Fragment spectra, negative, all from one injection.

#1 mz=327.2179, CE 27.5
strong (>30%): 197.118 [C11H17O3- loss of C7H14O2] 327.218 [C18H31O5- (precursor)]
medium (5-30%): 111.082 [C7H11O-] 199.134 [C11H19O3- loss of C7H12O2] 211.135 [C12H19O3- loss of C6H12O2] 269.980 297.976 312.999
weak (<5%): 59.014 [C2H3O2-] 169.124 [C10H17O2- loss of C8H14O3] 181.124 [C11H17O2- loss of C7H14O3] 239.166 [C14H23O3- loss of C4H8O2] 291.197 [C18H27O3- loss of 2 H2O] 309.207 [C18H29O4- loss of H2O]
Result: C18H31O5-; most likely C18H32O5 as [M-H]-. No structure assigned.

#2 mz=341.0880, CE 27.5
strong (>30%): 135.045 [C8H7O2-]
weak (<5%): 136.049
Result: [M-H]- of C15H18O9; probably Caffeic acid 3-glucoside, O=C(O)C=Cc1ccc(O)c(OC2OC(CO)C(O)C(O)C2O)c1 or a near isomer. Likely class: Organooxygen compounds.
Ranked candidates for C15H18O9 [M-H]-: Glucocaffeic acid, O=C(O)C=Cc1ccc(OC2OC(CO)C(O)C(O)C2O)c(O)c1, p=0.10; Caffeic acid hexoside, O=C(C=Cc1ccc(O)c(O)c1)OC1OC(CO)C(O)C(O)C1O, p=0.10; Caffeic acid 3-glucoside, O=C(O)C=Cc1ccc(O)c(OC2OC(CO)C(O)C(O)C2O)c1, p=0.06; none of these, p=0.74

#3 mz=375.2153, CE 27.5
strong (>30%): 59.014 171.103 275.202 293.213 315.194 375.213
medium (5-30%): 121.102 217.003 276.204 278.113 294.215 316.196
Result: Mass differences fit C2H4O2 to 315.194. By mass alone: 171.103 C9H15O3-, 121.102 C9H13-, 59.014 C2H3O2-.

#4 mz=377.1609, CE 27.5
strong (>30%): 149.025 [C8H5O3-] 150.032 [C8H6O3-•] 165.056 [C9H9O3-] 195.066 [C10H11O4- loss of C10H14O3]
medium (5-30%): 121.030 [C7H5O2-] 122.038 [C7H6O2-•] 124.017 125.024 [C6H5O3-] 164.048 166.060 169.014 [C7H5O5-] 180.043 302.054 329.140 [C19H21O5- loss of CH4O2]
Result: Tentatively 4,7,9,9'-Tetrahydroxy-3,3'-dimethoxy-8-O-4'-neolignan, COc1cc(C(O)C(CO)Oc2ccc(CCCO)cc2OC)ccc1O (C20H26O7, [M-H]-).
Ranked candidates for C20H26O7 [M-H]-: 4,7,9,9'-Tetrahydroxy-3,3'-dimethoxy-8-O-4'-neolignan, COc1cc(C(O)C(CO)Oc2ccc(CCCO)cc2OC)ccc1O, p=0.51; none of these, p=0.49

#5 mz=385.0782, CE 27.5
strong (>30%): 85.030 [C4H5O2-]
medium (5-30%): 57.034 [C3H5O-] 59.014 [C2H3O2- acetate or sugar cross-ring ion] 129.020 [C5H5O4-] 134.037 147.030 [C5H7O5-] 191.020 [C6H7O7- (*C(C(=O)O)C(O)C(O)C(O)C(=O)O)] 209.030 [C6H9O8- (*OC(C(=O)O)C(O)C(O)C(O)C(=O)O)]
weak (<5%): 71.014 [C3H3O2-] 87.009 [C3H3O3-] 247.025 [C12H7O6- loss of C4H10O5]
Result: [M-H]- of C16H18O11, probably O-Feruloylgalactaric acid, COc1cc(C=CC(=O)OC(C(=O)O)C(O)C(O)C(O)C(=O)O)ccc1O.
Ranked candidates for C16H18O11 [M-H]-: O-Feruloylgalactaric acid, COc1cc(C=CC(=O)OC(C(=O)O)C(O)C(O)C(O)C(=O)O)ccc1O, p=0.82; none of these, p=0.18

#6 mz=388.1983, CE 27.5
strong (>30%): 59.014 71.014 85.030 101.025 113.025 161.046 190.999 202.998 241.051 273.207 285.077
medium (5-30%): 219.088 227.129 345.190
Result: Formula candidates: C18H30NO8-, score 0.70. If C18H30NO8-: fragment formulas: 273.207 C15H29O4-, 227.129 C12H19O4-, 219.088 C9H15O6-, 161.046 C6H9O5-, 113.025 C5H5O3-, 101.025 C4H5O3-, 85.030 C4H5O2-, 71.014 C3H3O2-, 59.014 C2H3O2-.

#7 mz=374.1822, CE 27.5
strong (>30%): 59.014 [C2H3O2-]
medium (5-30%): 71.014 [C3H3O2-] 73.030 [C3H5O2-] 85.030 [C4H5O2-] 101.025 [C4H5O3-] 113.024 [C5H5O3-] 152.950 217.004 298.008
Result: C17H28NO8-; most likely C17H29NO8 as [M-H]-. No structure assigned.

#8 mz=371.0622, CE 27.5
strong (>30%): 85.030 [C4H5O2-] 209.030 [C6H9O8- loss of C9H6O3]
medium (5-30%): 57.035 [C3H5O-] 59.014 [C2H3O2-] 71.014 [C3H3O2-] 87.009 [C3H3O3-] 89.025 [C3H5O3-] 133.014 [C4H5O5-] 191.020 [C6H7O7- loss of C9H8O4]
weak (<5%): 129.020 [C5H5O4-] 135.045 [C8H7O2-] 210.034
Result: Tentatively 2-O-caffeoylglucaric acid, O=C(C=Cc1ccc(O)c(O)c1)OC(C(=O)O)C(O)C(O)C(O)C(=O)O (C15H16O11, [M-H]-).
Ranked candidates for C15H16O11 [M-H]-: 2-O-caffeoylglucaric acid, O=C(C=Cc1ccc(O)c(O)c1)OC(C(=O)O)C(O)C(O)C(O)C(=O)O, p=0.66; O=C(C=Cc1ccc(O)c(O)c1)OC(=O)C(O)C(O)C(O)C(O)C(=O)O, p=0.07; none of these, p=0.27

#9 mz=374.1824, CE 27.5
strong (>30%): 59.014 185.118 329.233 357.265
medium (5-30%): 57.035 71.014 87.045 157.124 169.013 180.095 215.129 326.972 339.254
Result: By mass alone: 157.124 C9H17O2-, 87.045 C4H7O2-, 71.014 C3H3O2-, 59.014 C2H3O2-, 57.035 C3H5O-.

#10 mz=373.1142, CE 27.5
strong (>30%): 373.114 [C16H21O10- (precursor)]
medium (5-30%): 59.014 [C2H3O2-] 101.024 [C4H5O3-] 123.009 124.017 [C6H4O3-•] 125.025 [C6H5O3-] 151.004 168.006 [C7H4O5-•] 169.014 [C7H5O5-]
weak (<5%): 71.014 [C3H3O2-] 107.014 139.004 140.012 [C6H4O4-•] 141.020 [C6H5O4-]
Result: Tentatively CC(C)OC1OC(COC(=O)c2cc(O)c(O)c(O)c2)C(O)C(O)C1O or a related isomer (C16H22O10, [M-H]-). Likely class: Benzene and substituted derivatives.
Ranked candidates for C16H22O10 [M-H]-: CC(C)OC1OC(COC(=O)c2cc(O)c(O)c(O)c2)C(O)C(O)C1O, p=0.15; CCCOC1OC(COC(=O)c2cc(O)c(O)c(O)c2)C(O)C(O)C1O (in silico), p=0.04; none of these, p=0.81

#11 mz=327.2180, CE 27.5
strong (>30%): 129.092 [C7H13O2- loss of C11H18O3] 185.118 [C10H17O3- loss of C8H14O2] 197.118 [C11H17O3- loss of C7H14O2] 209.119 [C12H17O3- loss of C6H14O2] 327.218 [C18H31O5- (precursor)]
medium (5-30%): 141.092 [C8H13O2- loss of C10H18O3] 291.196 [C18H27O3- loss of 2 H2O] 309.208 [C18H29O4- loss of H2O]
weak (<5%): 83.050 [C5H7O-] 127.076 [C7H11O2-] 163.113 [C11H15O- loss of C7H16O4] 171.103 [C9H15O3- loss of C9H16O2] 210.122 227.129 [C12H19O4- loss of C6H12O]
Result: A weak lead: FA 18:2;O3, C18H32O5, [M-H]-.

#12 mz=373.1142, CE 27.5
strong (>30%): 373.114 [C16H21O10- (precursor)]
medium (5-30%): 59.014 [C2H3O2-] 71.014 [C3H3O2-] 101.024 [C4H5O3-] 123.009 124.017 [C6H4O3-•] 125.025 [C6H5O3-] 151.004 168.007 [C7H4O5-•] 169.014 [C7H5O5-]
weak (<5%): 85.030 [C4H5O2-] 107.014 139.004 140.012 [C6H4O4-•]
Result: Tentatively CC(C)OC1OC(COC(=O)c2cc(O)c(O)c(O)c2)C(O)C(O)C1O or a related isomer (C16H22O10, [M-H]-).
Ranked candidates for C16H22O10 [M-H]-: CC(C)OC1OC(COC(=O)c2cc(O)c(O)c(O)c2)C(O)C(O)C1O, p=0.15; CCCOC1OC(COC(=O)c2cc(O)c(O)c(O)c2)C(O)C(O)C1O (in silico), p=0.04; none of these, p=0.81

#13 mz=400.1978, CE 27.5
strong (>30%): 121.030 [C7H5O2-]
medium (5-30%): 105.974 108.935 171.100 181.074 [C9H11NO3-•] 313.073
Result: Ion formula probably C19H30NO8-.

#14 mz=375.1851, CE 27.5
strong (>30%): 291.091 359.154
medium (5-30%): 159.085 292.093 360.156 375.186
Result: Formula candidates: C18H31O6S-, score 0.10.

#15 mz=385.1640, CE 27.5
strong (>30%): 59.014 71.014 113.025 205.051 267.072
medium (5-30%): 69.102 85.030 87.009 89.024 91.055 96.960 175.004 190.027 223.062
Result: By mass alone: 113.025 C5H5O3-, 91.055 C7H7-, 89.024 C3H5O3-, 87.009 C3H3O3-, 85.030 C4H5O2-, 71.014 C3H3O2-, 59.014 C2H3O2-. Often a marker: 113.025 (hexuronic acid or hexose fragment), 89.024 (lactate); isomers are possible. Formula candidates: C15H30O9P-, score 0.47.

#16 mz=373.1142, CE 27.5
strong (>30%): 373.114 [C16H21O10- (precursor)]
medium (5-30%): 101.025 [C4H5O3-] 123.009 124.017 [C6H4O3-•] 125.025 [C6H5O3-] 151.004 168.007 [C7H4O5-•] 169.014 [C7H5O5-]
weak (<5%): 59.014 [C2H3O2-] 71.014 [C3H3O2-] 85.029 [C4H5O2-] 107.014 139.004 141.020 [C6H5O4-]
Result: Tentatively CC(C)OC1OC(COC(=O)c2cc(O)c(O)c(O)c2)C(O)C(O)C1O or a related isomer (C16H22O10, [M-H]-).
Ranked candidates for C16H22O10 [M-H]-: CC(C)OC1OC(COC(=O)c2cc(O)c(O)c(O)c2)C(O)C(O)C1O, p=0.15; CCCOC1OC(COC(=O)c2cc(O)c(O)c(O)c2)C(O)C(O)C1O (in silico), p=0.04; none of these, p=0.81

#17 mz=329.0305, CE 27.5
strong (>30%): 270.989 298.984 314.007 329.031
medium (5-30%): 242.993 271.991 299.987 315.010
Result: Tentatively 3,4'-Di-O-methylellagic acid, COc1cc2c(=O)oc3c(OC)c(O)cc4c(=O)oc(c1O)c2c34 or a related isomer (C16H10O8, [M-H]-).
Ranked candidates for C16H10O8 [M-H]-: COc1c(O)cc2c(=O)oc3c(OC)c(O)cc4c(=O)oc1c2c34, p=0.08; 3,4'-Di-O-methylellagic acid, COc1cc2c(=O)oc3c(OC)c(O)cc4c(=O)oc(c1O)c2c34, p=0.07; 2,3-Di-O-methylellagic acid, COc1cc2c(=O)oc3c(O)c(O)cc4c(=O)oc(c1OC)c2c34, p=0.06; 4,4'-Di-O-methylellagic acid, COc1cc2c(=O)oc3c(O)c(OC)cc4c(=O)oc(c1O)c2c34, p=0.03; none of these, p=0.76

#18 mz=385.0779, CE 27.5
strong (>30%): 85.030 [C4H5O2-]
medium (5-30%): 57.035 [C3H5O-] 59.014 [C2H3O2- acetate or sugar cross-ring ion] 103.004 [C3H3O4-] 129.020 [C5H5O4-] 131.083 147.030 [C5H7O5-] 191.020 [C6H7O7- (*C(C(=O)O)C(O)C(O)C(O)C(=O)O)] 209.030 [C6H9O8- (*OC(C(=O)O)C(O)C(O)C(O)C(=O)O)]
Result: [M-H]- of C16H18O11, probably O-Feruloylgalactaric acid, COc1cc(C=CC(=O)OC(C(=O)O)C(O)C(O)C(O)C(=O)O)ccc1O. Likely class: Organooxygen compounds.
Ranked candidates for C16H18O11 [M-H]-: O-Feruloylgalactaric acid, COc1cc(C=CC(=O)OC(C(=O)O)C(O)C(O)C(O)C(=O)O)ccc1O, p=0.82; none of these, p=0.18

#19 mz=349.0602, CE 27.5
strong (>30%): 96.960 [HO4S-] 349.060 [C13H17O9S- (precursor)]
medium (5-30%): 79.957 80.965 [HO3S-] 138.971 [C2H3O5S-] 241.003 [C6H9O8S- loss of C7H8O]
weak (<5%): 101.024 [C4H5O3-]
Result: Tentatively O=S(=O)(O)OC1C(CO)OC(OCc2ccccc2)C(O)C1O or a related isomer (C13H18O9S, [M-H]-).
Ranked candidates for C13H18O9S [M-H]-: O=S(=O)(O)OC1C(CO)OC(OCc2ccccc2)C(O)C1O, p=0.10; O=S(=O)(O)OCC1OC(OCc2ccccc2)C(O)C(O)C1O, p=0.06; none of these, p=0.84

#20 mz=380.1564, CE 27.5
strong (>30%): 71.014 [C3H3O2-] 146.082 [C6H12NO3-] 380.156 [C15H26NO10- (precursor)]
medium (5-30%): 59.014 [C2H3O2-] 71.050 [C4H7O-] 88.040 [C3H6NO2-] 89.025 [C3H5O3-] 101.024 [C4H5O3-] 308.135 [C12H22NO8- loss of C3H4O2]
weak (<5%): 85.029 [C4H5O2-] 113.025 [C5H5O3-] 119.035 [C4H7O4-] 128.072 [C6H10NO2-]
Result: [M-H]- of C15H27NO10; probably CC(C)(COC1OC(CO)C(O)C(O)C1O)C(O)C(=O)NCCC(=O)O or a near isomer.
Ranked candidates for C15H27NO10 [M-H]-: CC(C)(COC1OC(CO)C(O)C(O)C1O)C(O)C(=O)NCCC(=O)O, p=0.71; none of these, p=0.29

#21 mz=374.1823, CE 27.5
strong (>30%): 59.014 [C2H3O2-]
medium (5-30%): 60.935 71.014 [C3H3O2-] 101.024 [C4H5O3-] 173.031 [C3H9O8-] 217.003 225.013 301.814
Result: Ion formula probably C17H28NO8-.

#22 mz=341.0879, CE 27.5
strong (>30%): 135.045 [C8H7O2-] 179.035 [C9H7O4- loss of C6H10O5]
medium (5-30%): 341.088 [C15H17O9- (precursor)]
weak (<5%): 136.049 180.039
Result: [M-H]- of C15H18O9; probably Caffeic acid 3-glucoside, O=C(O)C=Cc1ccc(O)c(OC2OC(CO)C(O)C(O)C2O)c1 or a near isomer.
Ranked candidates for C15H18O9 [M-H]-: Glucocaffeic acid, O=C(O)C=Cc1ccc(OC2OC(CO)C(O)C(O)C2O)c(O)c1, p=0.10; Caffeic acid hexoside, O=C(C=Cc1ccc(O)c(O)c1)OC1OC(CO)C(O)C(O)C1O, p=0.10; Caffeic acid 3-glucoside, O=C(O)C=Cc1ccc(O)c(OC2OC(CO)C(O)C(O)C2O)c1, p=0.06; none of these, p=0.74

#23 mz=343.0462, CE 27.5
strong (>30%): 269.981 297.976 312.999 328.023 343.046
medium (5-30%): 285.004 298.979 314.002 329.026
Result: Tentatively COc1cc2c(=O)oc3c(OC)c(O)cc4c(=O)oc(c1OC)c2c34 (C17H12O8, [M-H]-).
Ranked candidates for C17H12O8 [M-H]-: COc1cc2c(=O)oc3c(OC)c(O)cc4c(=O)oc(c1OC)c2c34, p=0.60; COc1cc2oc(=O)c3c(OC)c(O)cc4oc(=O)c(c1OC)c2c43, p=0.06; COc1c(OC)c2oc(=O)c3cc(O)c(O)c4oc(=O)c(c1C)c2c43, p=0.05; COc1cc2c(=O)oc3c(OC)c(OC)cc4c(=O)oc(c1O)c2c34, p=0.03; none of these, p=0.26

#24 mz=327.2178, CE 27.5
strong (>30%): 129.092 [C7H13O2- loss of C11H18O3] 185.118 [C10H17O3- loss of C8H14O2] 197.118 [C11H17O3- loss of C7H14O2] 309.207 [C18H29O4- loss of H2O] 327.218 [C18H31O5- (precursor)]
medium (5-30%): 127.077 [C7H11O2-] 141.092 [C8H13O2- loss of C10H18O3] 155.108 [C9H15O2- loss of C9H16O3] 171.103 [C9H15O3- loss of C9H16O2] 209.118 [C12H17O3- loss of C6H14O2] 247.135 [C15H19O3- loss of C3H12O2] 291.196 [C18H27O3- loss of 2 H2O]
weak (<5%): 73.029 [C3H5O2-] 310.211
Result: A weak lead: FA 18:2;O3, C18H32O5, [M-H]-.

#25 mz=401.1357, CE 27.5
strong (>30%): 369.109 [C19H17N2O6- loss of CH4O] 401.136 [C20H21N2O7- (precursor)]
medium (5-30%): 212.074 240.052 [C10H10NO6- loss of C10H11NO] 241.062 [C13H9N2O3- loss of C7H12O4] 255.078 [C14H11N2O3- loss of C6H10O4] 267.041 267.077 [C15H11N2O3- loss of C5H10O4] 281.093 [C16H13N2O3- loss of C4H8O4] 283.073 [C15H11N2O4- loss of C5H10O3] 295.073 [C16H11N2O4- loss of C4H10O3] 309.088 [C17H13N2O4- loss of C3H8O3] 337.083 [C18H13N2O5- loss of C2H8O2]
weak (<5%): 226.038
Result: C20H21N2O7-; most likely C20H22N2O7 as [M-H]-. No structure assigned.

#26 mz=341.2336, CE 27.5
strong (>30%): 341.233 [C19H33O5- (precursor)]
medium (5-30%): 97.066 [C6H9O-] 171.103 [C9H15O3- loss of C10H18O2] 193.124 [C12H17O2- loss of C7H16O3] 211.135 [C12H19O3- loss of C7H14O2] 225.150 [C13H21O3- loss of C6H12O2] 243.160 [C13H23O4- loss of C6H10O]
weak (<5%): 59.014 [C2H3O2-] 69.035 [C4H5O-] 84.022 125.097 [C8H13O-] 137.097 [C9H13O-] 183.139 [C11H19O2- loss of C8H14O3] 199.988
Result: A weak lead: FA 18:2;O3 methyl ester, C19H34O5, [M-H]-.

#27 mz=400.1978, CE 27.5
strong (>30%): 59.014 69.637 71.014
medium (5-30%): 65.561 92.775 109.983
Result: C19H30NO8-; most likely C19H31NO8 as [M-H]-. No structure assigned. Some main peaks are unassigned, so the spectrum may be mixed.

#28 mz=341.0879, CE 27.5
strong (>30%): 135.045 [C8H7O2-]
medium (5-30%): 179.035 [C9H7O4- loss of C6H10O5]
weak (<5%): 341.088 [C15H17O9- (precursor)]
Result: [M-H]- of C15H18O9; probably Caffeic acid 3-glucoside, O=C(O)C=Cc1ccc(O)c(OC2OC(CO)C(O)C(O)C2O)c1 or a near isomer. Likely class: Organooxygen compounds.
Ranked candidates for C15H18O9 [M-H]-: Glucocaffeic acid, O=C(O)C=Cc1ccc(OC2OC(CO)C(O)C(O)C2O)c(O)c1, p=0.10; Caffeic acid hexoside, O=C(C=Cc1ccc(O)c(O)c1)OC1OC(CO)C(O)C(O)C1O, p=0.10; Caffeic acid 3-glucoside, O=C(O)C=Cc1ccc(O)c(OC2OC(CO)C(O)C(O)C2O)c1, p=0.06; none of these, p=0.74

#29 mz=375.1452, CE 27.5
strong (>30%): 150.032 [C8H6O3-•] 165.056 [C9H9O3-] 195.067 [C10H11O4- loss of C10H12O3]
medium (5-30%): 59.014 [C2H3O2-] 121.030 [C7H5O2-] 122.037 [C7H6O2-•] 146.037 149.025 [C8H5O3-] 164.048 [C9H8O3-•] 179.072 [C10H11O3- loss of C10H12O4] 217.004 327.125 [C19H19O5- loss of CH4O2] 345.134 [C19H21O6- loss of CH2O] 375.145 [C20H23O7- (precursor)]
Result: Tentatively COc1cc(C(O)C(CO)Oc2ccc(C=CCO)cc2OC)ccc1O (C20H24O7, [M-H]-).
Ranked candidates for C20H24O7 [M-H]-: COc1cc(C(O)C(CO)Oc2ccc(C=CCO)cc2OC)ccc1O, p=0.50; COc1cc(C=CCO)ccc1Oc1ccc(C(O)C(O)CO)cc1OC, p=0.05; COc1cc(C(O)C(CO)Oc2cccc(OC)c2C=CCO)ccc1O, p=0.05; none of these, p=0.40

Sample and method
Species named by the depositors: Stachyurus yunnanensis
Mass spectrometer: Q Exactive
Title: Reference metabolome of Stachyurus yunnanensis, several tissues, redundant spectra removed
